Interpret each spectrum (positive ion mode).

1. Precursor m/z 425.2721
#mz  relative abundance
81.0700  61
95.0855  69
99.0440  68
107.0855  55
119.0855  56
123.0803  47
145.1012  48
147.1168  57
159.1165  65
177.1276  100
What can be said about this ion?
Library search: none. Ranked ion formulas (unconfirmed): C24H41O4S+, score 0.43. Low-mass fragments fit 123.0803 C8H11O+, 119.0855 C9H11+, 107.0855 C8H11+, 99.0440 C5H7O2+, 95.0855 C7H11+, 81.0700 C6H9+. It comes off at 3.6 min.

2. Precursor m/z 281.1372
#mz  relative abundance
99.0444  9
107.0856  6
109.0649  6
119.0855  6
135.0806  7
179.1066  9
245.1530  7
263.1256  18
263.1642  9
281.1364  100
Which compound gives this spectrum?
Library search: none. No confident formula. Precursor loses H2O to 263.1256. Low-mass fragments fit 135.0806 C9H11O+, 119.0855 C9H11+, 109.0649 C7H9O+, 107.0856 C8H11+, 99.0444 C5H7O2+. It comes off at 3.1 min.

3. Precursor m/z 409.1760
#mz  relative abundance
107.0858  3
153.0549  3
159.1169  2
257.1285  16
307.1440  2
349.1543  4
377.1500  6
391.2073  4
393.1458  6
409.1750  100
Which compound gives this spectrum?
Ion formula probably C23H25N2O5+. It comes off at 3.8 min.
Possible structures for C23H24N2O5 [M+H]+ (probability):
- 0.15 Bleekerine, COC(=O)C1=COC(C)C2C[n+]3ccc4c([n-]c5cc(OC)c(OC)cc54)c3CC12
- 0.10 10-Acetoxyscandine, C=CC12C=CCN3CCC4(c5cc(OC(C)=O)ccc5NC(=O)C4(C(=O)OC)C1)C32
- 0.75 none of these
Peak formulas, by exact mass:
- 107.0858 C8H11+
- 153.0549 C8H9O3+
- 257.1285 C15H17N2O2+
- 307.1440 C19H19N2O2+
- 349.1543 C21H21N2O3+ (loss of C2H4O2)
- 377.1500 C22H21N2O4+ (loss of CH4O)
- 393.1458 C22H21N2O5+ (loss of CH4)
- 409.1750 C23H25N2O5+ (precursor)

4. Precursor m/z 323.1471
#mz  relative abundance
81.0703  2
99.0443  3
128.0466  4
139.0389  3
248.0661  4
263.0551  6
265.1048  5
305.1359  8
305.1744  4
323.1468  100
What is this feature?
Ion formula probably C15H24NaO6+. It comes off at 2.8 min.
Peak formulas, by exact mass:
- 81.0703 C6H9+
- 99.0443 C5H7O2+
- 139.0389 C7H7O3+
- 265.1048 C12H18NaO5+ (loss of C3H6O)
- 305.1359 C15H22NaO5+ (loss of H2O)
- 323.1468 C15H24NaO6+ (precursor)

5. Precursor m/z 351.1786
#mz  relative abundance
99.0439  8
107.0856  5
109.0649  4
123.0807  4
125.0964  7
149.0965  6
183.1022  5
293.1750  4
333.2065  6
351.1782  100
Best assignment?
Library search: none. No confident formula. Low-mass fragments fit 149.0965 C10H13O+, 125.0964 C8H13O+, 123.0807 C8H11O+, 109.0649 C7H9O+, 107.0856 C8H11+, 99.0439 C5H7O2+. It comes off at 3.1 min.

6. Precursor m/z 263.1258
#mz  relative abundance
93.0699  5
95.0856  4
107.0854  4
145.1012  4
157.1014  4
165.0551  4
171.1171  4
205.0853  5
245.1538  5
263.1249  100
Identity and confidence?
Ion formula C13H20NaO4+; adduct and structure open. This ion alone may not settle the call. It comes off at 3.5 min.
Peak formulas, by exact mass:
- 93.0699 C7H9+
- 95.0856 C7H11+
- 107.0854 C8H11+
- 165.0551 C9H9O3+ (loss of C4H11NaO)
- 263.1249 C13H20NaO4+ (precursor)

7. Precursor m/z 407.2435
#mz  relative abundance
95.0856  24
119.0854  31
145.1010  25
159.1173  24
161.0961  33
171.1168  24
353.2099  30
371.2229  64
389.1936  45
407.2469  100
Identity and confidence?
Ion formula probably C23H35O6+. It comes off at 3.2 min.
Possible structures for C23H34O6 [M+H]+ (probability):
- 0.14 Strophanthidol, CC12CCC3C(CCC4(O)CC(O)CCC34CO)C1(O)CCC2C1=CC(=O)OC1
- 0.86 none of these
Peak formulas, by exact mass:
- 95.0856 C7H11+
- 119.0854 C9H11+
- 161.0961 C11H13O+
- 371.2229 C23H31O4+ (loss of 2 H2O)
- 407.2469 C23H35O6+ (precursor)

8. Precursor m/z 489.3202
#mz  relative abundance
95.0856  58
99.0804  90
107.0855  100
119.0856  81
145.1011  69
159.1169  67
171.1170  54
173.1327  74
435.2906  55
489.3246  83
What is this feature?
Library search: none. Ranked ion formulas (unconfirmed): C29H45O6+, score 0.29. Low-mass fragments fit 119.0856 C9H11+, 107.0855 C8H11+, 99.0804 C6H11O+, 95.0856 C7H11+. It comes off at 3.6 min.

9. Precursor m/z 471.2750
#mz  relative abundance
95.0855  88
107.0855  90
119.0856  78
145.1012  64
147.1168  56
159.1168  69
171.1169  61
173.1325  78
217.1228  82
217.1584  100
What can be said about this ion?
Ion formula probably C28H39O6+. It comes off at 3.9 min.
Peak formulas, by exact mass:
- 95.0855 C7H11+
- 107.0855 C8H11+
- 119.0856 C9H11+
- 217.1228 C14H17O2+
- 217.1584 C15H21O+

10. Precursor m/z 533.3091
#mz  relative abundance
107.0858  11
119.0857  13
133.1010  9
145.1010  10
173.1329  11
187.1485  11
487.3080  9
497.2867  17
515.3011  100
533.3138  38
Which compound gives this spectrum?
Ion formula probably C28H46NaO8+. It comes off at 4.4 min.

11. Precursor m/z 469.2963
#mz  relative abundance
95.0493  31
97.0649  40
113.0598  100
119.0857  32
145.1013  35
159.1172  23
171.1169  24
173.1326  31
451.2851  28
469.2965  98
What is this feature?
Ion formula probably C29H41O5+. It comes off at 3.3 min.
Possible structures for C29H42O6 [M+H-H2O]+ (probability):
- 0.11 CC(C)(O)C=CC(=O)C(O)C1CCC2(C)C3CC=C4C(CC(O)C(=O)C4(C)C)C3(C)C(=O)CC12C
- 0.89 none of these
Peak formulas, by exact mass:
- 95.0493 C6H7O+
- 97.0649 C6H9O+
- 113.0598 C6H9O2+
- 119.0857 C9H11+
- 451.2851 C29H39O4+ (loss of H2O)
- 469.2965 C29H41O5+ (precursor)

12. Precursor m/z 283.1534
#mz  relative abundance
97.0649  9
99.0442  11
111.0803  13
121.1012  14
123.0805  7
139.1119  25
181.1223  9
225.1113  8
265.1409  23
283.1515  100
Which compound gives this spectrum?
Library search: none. No confident formula. Low-mass fragments fit 139.1119 C9H15O+, 123.0805 C8H11O+, 111.0803 C7H11O+, 99.0442 C5H7O2+, 97.0649 C6H9O+. It comes off at 2.9 min.

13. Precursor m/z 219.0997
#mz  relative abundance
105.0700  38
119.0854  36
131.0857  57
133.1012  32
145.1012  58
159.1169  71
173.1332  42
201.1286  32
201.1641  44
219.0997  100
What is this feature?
Ion C11H16NaO3+, likely [M+Na]+ of C11H16O3; structure open. It comes off at 2.8 min.
Peak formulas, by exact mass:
- 105.0700 C8H9+
- 119.0854 C9H11+
- 219.0997 C11H16NaO3+ (precursor)

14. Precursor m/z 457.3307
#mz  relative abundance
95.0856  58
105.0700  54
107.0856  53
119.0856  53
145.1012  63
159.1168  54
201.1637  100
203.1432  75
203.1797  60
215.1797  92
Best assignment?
Ion formula probably C29H45O4+. A better scan would help confirm this. It comes off at 3.9 min.
Peak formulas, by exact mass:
- 95.0856 C7H11+
- 105.0700 C8H9+
- 107.0856 C8H11+
- 119.0856 C9H11+
- 201.1637 C15H21+
- 203.1432 C14H19O+
- 203.1797 C15H23+
- 215.1797 C16H23+

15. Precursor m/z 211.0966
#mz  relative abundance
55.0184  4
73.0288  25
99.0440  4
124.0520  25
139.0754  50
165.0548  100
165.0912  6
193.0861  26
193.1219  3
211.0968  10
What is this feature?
[M+H]+ of C11H14O4; a weak lead is 1-(3,4-dimethoxyphenyl)-3-hydroxypropan-1-one, COc1ccc(C(=O)CCO)cc1OC or something close to it. It comes off at 2.8 min.
Possible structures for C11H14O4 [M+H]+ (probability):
- 0.41 1-(3,4-dimethoxyphenyl)-3-hydroxypropan-1-one, COc1ccc(C(=O)CCO)cc1OC
- 0.59 none of these
Peak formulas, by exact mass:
- 73.0288 C3H5O2+
- 124.0520 C7H8O2+•
- 139.0754 C8H11O2+ (loss of C3H4O2)
- 165.0548 C9H9O3+ (loss of C2H6O)
- 165.0912 C10H13O2+ (loss of CH2O2)
- 193.0861 C11H13O3+ (loss of H2O)
- 211.0968 C11H15O4+ (precursor)

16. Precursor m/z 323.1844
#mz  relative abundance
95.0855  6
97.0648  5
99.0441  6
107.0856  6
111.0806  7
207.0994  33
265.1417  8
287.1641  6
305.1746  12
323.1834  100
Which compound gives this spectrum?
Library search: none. No confident formula. Precursor loses H2O to 305.1746, 2 H2O to 287.1641. Low-mass fragments fit 111.0806 C7H11O+, 107.0856 C8H11+, 99.0441 C5H7O2+, 97.0648 C6H9O+, 95.0855 C7H11+. It comes off at 3.3 min.

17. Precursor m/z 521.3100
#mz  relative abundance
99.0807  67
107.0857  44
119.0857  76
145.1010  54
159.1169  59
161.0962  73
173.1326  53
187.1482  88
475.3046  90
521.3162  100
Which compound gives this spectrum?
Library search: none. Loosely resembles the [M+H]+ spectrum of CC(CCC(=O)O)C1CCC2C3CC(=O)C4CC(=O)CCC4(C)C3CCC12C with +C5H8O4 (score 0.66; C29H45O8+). Ranked ion formulas (unconfirmed): C29H45O8+, score 0.79. If C29H45O8+: fragment formulas: 475.3046 C28H43O6+, 187.1482 C14H19+, 161.0962 C11H13O+, 119.0857 C9H11+, 107.0857 C8H11+, 99.0807 C6H11O+. Precursor loses CH2O2 to 475.3046. It comes off at 3.8 min.

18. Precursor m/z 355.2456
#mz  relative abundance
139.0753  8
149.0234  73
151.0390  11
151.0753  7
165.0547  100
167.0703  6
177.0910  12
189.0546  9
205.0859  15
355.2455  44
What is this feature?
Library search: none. Ranked ion formulas (unconfirmed): C18H36NaO5+, score 0.10. It comes off at 4.4 min.

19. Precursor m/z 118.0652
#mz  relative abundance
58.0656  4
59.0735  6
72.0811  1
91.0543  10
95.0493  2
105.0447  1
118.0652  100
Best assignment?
Ion formula C8H8N+; adduct and structure open. A better scan would help confirm this. It comes off at 3.0 min.

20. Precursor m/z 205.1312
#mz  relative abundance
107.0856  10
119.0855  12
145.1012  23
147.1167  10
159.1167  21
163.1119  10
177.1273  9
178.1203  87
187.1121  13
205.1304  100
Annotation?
Ion formula probably C10H18N2NaO+. A better scan would help confirm this. It comes off at 3.4 min.
Peak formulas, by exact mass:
- 107.0856 C8H11+ (loss of C2H7N2NaO)
- 119.0855 C9H11+ (loss of CH7N2NaO)
- 178.1203 C9H17NNaO+ (loss of HCN)
- 205.1304 C10H18N2NaO+ (precursor)

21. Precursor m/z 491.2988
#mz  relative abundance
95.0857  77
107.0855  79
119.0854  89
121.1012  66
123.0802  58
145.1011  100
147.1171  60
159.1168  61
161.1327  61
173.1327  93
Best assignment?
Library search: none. Ranked ion formulas (unconfirmed): C26H44NaO7+, score 0.09. Low-mass fragments fit 123.0802 C8H11O+, 119.0854 C9H11+, 107.0855 C8H11+, 95.0857 C7H11+. It comes off at 4.2 min.

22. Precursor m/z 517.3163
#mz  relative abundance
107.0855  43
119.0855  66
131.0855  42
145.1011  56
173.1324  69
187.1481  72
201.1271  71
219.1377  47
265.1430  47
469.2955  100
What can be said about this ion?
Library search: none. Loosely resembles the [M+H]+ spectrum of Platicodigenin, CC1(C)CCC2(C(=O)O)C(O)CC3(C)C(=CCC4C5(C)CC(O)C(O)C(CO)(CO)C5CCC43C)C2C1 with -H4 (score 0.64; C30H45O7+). Ranked ion formulas (unconfirmed): C30H45O7+, score 0.87. If C30H45O7+: fragments: 469.2955 C29H41O5+, 265.1430 C15H21O4+, 219.1377 C14H19O2+, 201.1271 C14H17O+, 187.1481 C14H19+, 119.0855 C9H11+, 107.0855 C8H11+. It comes off at 4.1 min.

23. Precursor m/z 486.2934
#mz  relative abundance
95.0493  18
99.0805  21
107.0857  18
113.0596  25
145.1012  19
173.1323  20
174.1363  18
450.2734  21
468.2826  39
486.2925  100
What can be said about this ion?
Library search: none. No confident formula. Precursor loses H2O to 468.2826, 2 H2O to 450.2734. Low-mass fragments fit 113.0596 C6H9O2+, 107.0857 C8H11+, 99.0805 C6H11O+, 95.0493 C6H7O+. It comes off at 3.4 min.

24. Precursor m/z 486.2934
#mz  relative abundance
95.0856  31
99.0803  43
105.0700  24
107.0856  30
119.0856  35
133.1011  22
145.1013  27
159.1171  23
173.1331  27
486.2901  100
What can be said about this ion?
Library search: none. No confident formula. Low-mass fragments fit 119.0856 C9H11+, 107.0856 C8H11+, 105.0700 C8H9+, 99.0803 C6H11O+, 95.0856 C7H11+. It comes off at 4.0 min.

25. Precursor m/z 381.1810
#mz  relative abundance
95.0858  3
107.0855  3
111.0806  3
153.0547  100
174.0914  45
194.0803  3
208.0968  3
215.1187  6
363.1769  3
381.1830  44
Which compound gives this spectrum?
Ion C22H25N2O4+, likely [M+H]+ of C22H24N2O4; structure open. It comes off at 3.8 min.
Peak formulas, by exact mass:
- 153.0547 C8H9O3+
- 174.0914 C11H12NO+
- 215.1187 C13H15N2O+
- 381.1830 C22H25N2O4+ (precursor)

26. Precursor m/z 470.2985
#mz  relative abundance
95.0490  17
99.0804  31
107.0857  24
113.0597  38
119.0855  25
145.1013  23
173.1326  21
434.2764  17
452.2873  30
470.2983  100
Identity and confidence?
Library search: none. No confident formula. Precursor loses H2O to 452.2873, 2 H2O to 434.2764. Low-mass fragments fit 119.0855 C9H11+, 113.0597 C6H9O2+, 107.0857 C8H11+, 99.0804 C6H11O+, 95.0490 C6H7O+. It comes off at 3.8 min.

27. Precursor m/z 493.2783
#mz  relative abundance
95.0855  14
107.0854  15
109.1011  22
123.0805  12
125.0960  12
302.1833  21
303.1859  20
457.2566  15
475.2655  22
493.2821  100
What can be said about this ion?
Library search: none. No confident formula. Precursor loses 2 H2O to 457.2566. Low-mass fragments fit 125.0960 C8H13O+, 123.0805 C8H11O+, 109.1011 C8H13+, 107.0854 C8H11+, 95.0855 C7H11+. It comes off at 3.7 min.

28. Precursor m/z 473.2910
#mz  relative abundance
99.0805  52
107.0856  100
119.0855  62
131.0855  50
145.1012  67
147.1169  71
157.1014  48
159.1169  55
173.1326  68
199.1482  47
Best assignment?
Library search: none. Ranked ion formulas (unconfirmed): C28H41O6+, score 0.49. Low-mass fragments fit 119.0855 C9H11+, 107.0856 C8H11+, 99.0805 C6H11O+. It comes off at 3.6 min.

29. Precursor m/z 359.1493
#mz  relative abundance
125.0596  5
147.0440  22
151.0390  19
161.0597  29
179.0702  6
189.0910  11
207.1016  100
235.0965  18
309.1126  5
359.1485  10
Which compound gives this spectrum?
[M+H]+ of C20H22O6; a weak lead is COc1cc(C(=O)C(C)C(C)C(=O)c2ccc(O)c(OC)c2)ccc1O or something close to it. It comes off at 4.0 min.
Possible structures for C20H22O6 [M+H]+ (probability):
- 0.38 COc1cc(C(=O)C(C)C(C)C(=O)c2ccc(O)c(OC)c2)ccc1O
- 0.03 COc1cc(C(=O)C2COC(c3ccc(O)c(OC)c3)C2C)ccc1O
- 0.59 none of these
Peak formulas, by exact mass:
- 125.0596 C7H9O2+
- 147.0440 C9H7O2+
- 151.0390 C8H7O3+
- 161.0597 C10H9O2+
- 179.0702 C10H11O3+
- 189.0910 C12H13O2+
- 207.1016 C12H15O3+
- 235.0965 C13H15O4+
- 309.1126 C19H17O4+ (loss of CH6O2)
- 359.1485 C20H23O6+ (precursor)

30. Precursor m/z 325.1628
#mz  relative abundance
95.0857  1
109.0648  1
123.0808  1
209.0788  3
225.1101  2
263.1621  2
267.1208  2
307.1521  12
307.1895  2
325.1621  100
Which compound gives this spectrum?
Ion formula probably C15H26NaO6+. It comes off at 3.0 min.
Peak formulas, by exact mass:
- 95.0857 C7H11+
- 109.0648 C7H9O+
- 123.0808 C8H11O+
- 209.0788 C9H14NaO4+
- 225.1101 C10H18NaO4+
- 263.1621 C14H24NaO3+ (loss of CH2O3)
- 267.1208 C12H20NaO5+ (loss of C3H6O)
- 307.1521 C15H24NaO5+ (loss of H2O)
- 325.1621 C15H26NaO6+ (precursor)

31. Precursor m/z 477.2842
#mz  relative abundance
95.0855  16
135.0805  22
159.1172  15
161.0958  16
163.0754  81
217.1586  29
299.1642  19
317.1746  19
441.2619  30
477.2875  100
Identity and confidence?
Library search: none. No confident formula. Precursor loses 2 H2O to 441.2619. Low-mass fragments fit 161.0958 C11H13O+, 135.0805 C9H11O+, 95.0855 C7H11+. It comes off at 3.8 min.

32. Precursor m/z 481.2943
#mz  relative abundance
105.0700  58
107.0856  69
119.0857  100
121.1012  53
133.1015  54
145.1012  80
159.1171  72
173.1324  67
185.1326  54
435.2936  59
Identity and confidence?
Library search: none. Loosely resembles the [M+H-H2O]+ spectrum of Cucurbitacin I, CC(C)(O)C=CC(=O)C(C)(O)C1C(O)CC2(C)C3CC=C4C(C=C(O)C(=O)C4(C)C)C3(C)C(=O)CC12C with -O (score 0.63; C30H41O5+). Ranked ion formulas (unconfirmed): C30H41O5+, score 0.31. Low-mass fragments fit 119.0857 C9H11+, 107.0856 C8H11+, 105.0700 C8H9+. It comes off at 3.9 min.

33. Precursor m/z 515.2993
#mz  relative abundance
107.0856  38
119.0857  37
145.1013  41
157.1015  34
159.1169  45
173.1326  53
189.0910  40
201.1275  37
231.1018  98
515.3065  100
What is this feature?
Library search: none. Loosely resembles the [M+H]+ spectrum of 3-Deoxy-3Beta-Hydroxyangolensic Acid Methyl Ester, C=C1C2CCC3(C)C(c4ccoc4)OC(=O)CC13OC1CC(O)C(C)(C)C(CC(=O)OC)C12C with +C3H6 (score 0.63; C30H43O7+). Ranked ion formulas (unconfirmed): C30H43O7+, score 0.38. Low-mass fragments fit 119.0857 C9H11+, 107.0856 C8H11+. It comes off at 3.7 min.

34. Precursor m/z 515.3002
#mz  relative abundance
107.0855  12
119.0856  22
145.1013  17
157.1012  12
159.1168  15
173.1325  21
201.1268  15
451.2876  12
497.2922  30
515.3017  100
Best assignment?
Ion formula C30H43O7+; adduct and structure open. It comes off at 4.1 min.
Peak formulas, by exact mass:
- 107.0855 C8H11+
- 119.0856 C9H11+
- 201.1268 C14H17O+
- 515.3017 C30H43O7+ (precursor)

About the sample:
Source given for the study: environmental samples
Instrument: Q Exactive
Run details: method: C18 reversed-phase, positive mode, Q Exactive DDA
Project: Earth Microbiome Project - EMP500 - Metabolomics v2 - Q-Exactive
